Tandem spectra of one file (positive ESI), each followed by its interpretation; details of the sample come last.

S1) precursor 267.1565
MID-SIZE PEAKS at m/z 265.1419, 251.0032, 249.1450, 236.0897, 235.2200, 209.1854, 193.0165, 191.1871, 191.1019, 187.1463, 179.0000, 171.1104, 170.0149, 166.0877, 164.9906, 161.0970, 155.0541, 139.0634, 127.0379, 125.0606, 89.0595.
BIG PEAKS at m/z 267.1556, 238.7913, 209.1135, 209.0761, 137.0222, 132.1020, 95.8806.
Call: Neutral losses: H2O to 249.1450. Low-mass fragments fit 89.0595 C4H9O2+. Retention 1.2 min.

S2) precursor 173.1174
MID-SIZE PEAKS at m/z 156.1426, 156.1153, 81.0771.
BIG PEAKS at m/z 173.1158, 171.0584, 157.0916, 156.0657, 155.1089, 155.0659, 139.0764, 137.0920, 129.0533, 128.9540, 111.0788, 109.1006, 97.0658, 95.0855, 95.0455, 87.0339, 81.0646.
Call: Ion formula C9H17O3+; adduct and structure open. Retention 1.2 min.

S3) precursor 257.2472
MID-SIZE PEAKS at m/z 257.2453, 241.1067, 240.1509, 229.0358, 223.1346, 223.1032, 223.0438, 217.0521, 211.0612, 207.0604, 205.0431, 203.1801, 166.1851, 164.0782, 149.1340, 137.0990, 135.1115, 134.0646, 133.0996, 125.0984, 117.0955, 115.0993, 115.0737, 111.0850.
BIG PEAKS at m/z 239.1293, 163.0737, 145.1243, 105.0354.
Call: Ion formula probably C16H33O2+. A better scan would help confirm this. Some main peaks are unassigned, so the spectrum may be mixed. Retention 1.2 min.

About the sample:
Organism or sample type: Homo sapiens
Acquired on: maXis
Preparation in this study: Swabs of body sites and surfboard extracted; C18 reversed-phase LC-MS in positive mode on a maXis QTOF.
Study design: Skin and surface swab metabolomics of surfers sampled, covering body sites and the surfboard. The design compares body site and surfboard across volunteers.
Sample: method: C18 reversed phase, positive mode, maXis; material: skin swab: Chest
Dataset: Surferbiome Ireland
Keywords: surfer, american gut
